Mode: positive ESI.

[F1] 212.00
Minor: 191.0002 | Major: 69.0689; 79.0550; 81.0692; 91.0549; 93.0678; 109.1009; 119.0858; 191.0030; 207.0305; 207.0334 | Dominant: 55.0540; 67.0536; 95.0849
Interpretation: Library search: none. Formula: undetermined. It comes off at 12.6 min.

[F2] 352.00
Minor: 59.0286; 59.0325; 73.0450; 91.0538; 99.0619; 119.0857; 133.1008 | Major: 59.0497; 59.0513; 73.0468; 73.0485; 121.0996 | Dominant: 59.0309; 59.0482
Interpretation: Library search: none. Formula: undetermined. Fragments with one fitting formula: 119.0857 C9H11+, 91.0538 C7H7+. It comes off at 11.8 min.

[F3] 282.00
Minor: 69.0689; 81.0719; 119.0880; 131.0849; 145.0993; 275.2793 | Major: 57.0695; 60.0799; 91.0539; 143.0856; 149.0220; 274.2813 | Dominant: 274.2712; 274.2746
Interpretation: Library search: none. Formula: undetermined. Fragments with one fitting formula: 57.0695 C4H9+. It comes off at 11.5 min.

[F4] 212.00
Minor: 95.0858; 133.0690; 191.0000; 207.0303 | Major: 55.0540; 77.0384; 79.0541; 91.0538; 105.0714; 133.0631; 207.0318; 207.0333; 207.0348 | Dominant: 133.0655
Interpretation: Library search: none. Formula: undetermined. Fragments with one fitting formula: 77.0384 C6H5+. It comes off at 11.9 min.

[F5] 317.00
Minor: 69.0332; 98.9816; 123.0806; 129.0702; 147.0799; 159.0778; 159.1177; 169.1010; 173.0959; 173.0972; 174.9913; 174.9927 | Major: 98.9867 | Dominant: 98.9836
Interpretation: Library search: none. Formula: undetermined. Fragments with one fitting formula: 69.0332 C4H5O+. It comes off at 6.4 min.

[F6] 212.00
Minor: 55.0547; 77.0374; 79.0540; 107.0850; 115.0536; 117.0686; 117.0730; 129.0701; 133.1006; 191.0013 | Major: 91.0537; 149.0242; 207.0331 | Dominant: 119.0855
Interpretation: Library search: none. Formula: undetermined. It comes off at 10.8 min.

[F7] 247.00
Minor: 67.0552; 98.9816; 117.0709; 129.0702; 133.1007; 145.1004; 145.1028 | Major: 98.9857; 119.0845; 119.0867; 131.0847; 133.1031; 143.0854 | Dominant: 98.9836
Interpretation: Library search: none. Formula: undetermined. It comes off at 10.3 min.

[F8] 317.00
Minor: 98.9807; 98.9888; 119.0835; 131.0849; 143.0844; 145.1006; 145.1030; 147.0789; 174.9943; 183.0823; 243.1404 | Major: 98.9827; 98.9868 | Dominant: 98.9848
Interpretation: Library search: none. Formula: undetermined. It comes off at 7.7 min.

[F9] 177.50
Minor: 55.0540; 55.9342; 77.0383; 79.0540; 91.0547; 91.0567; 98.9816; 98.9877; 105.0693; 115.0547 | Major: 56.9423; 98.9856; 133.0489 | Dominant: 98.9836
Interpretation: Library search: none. Formula: undetermined. It comes off at 6.8 min.

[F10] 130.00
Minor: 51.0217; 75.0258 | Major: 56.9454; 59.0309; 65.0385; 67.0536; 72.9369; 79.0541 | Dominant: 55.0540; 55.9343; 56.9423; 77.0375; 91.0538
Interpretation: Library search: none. Formula: undetermined. It comes off at 8.0 min.

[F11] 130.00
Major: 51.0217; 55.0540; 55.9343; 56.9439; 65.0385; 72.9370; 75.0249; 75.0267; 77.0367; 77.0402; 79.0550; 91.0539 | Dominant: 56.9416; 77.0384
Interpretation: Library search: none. Formula: undetermined. It comes off at 9.5 min.

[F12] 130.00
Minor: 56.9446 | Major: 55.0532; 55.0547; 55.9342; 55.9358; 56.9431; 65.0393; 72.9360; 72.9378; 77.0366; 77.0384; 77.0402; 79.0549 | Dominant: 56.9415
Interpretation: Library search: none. Formula: undetermined. It comes off at 8.5 min.

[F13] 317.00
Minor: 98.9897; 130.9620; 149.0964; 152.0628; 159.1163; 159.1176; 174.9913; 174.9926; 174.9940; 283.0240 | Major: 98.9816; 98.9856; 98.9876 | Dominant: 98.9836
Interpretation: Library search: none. Formula: undetermined. It comes off at 12.1 min.

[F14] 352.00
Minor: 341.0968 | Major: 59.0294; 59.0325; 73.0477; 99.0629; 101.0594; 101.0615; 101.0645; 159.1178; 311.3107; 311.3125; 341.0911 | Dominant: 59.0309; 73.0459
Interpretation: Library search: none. Formula: undetermined. Fragments with one fitting formula: 101.0594 C5H9O2+. It comes off at 12.4 min.

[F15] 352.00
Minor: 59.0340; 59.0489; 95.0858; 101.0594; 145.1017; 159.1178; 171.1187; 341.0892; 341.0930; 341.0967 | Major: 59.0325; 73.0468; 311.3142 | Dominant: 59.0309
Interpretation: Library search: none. Formula: undetermined. Fragments with one fitting formula: 145.1017 C11H13+, 101.0594 C5H9O2+, 59.0489 C3H7O+. It comes off at 11.3 min.

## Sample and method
Organism listed for the study: Water
Method: in-house method, reversed-phase LC-HRMS
Material: drinking water passive sampler extract
Repository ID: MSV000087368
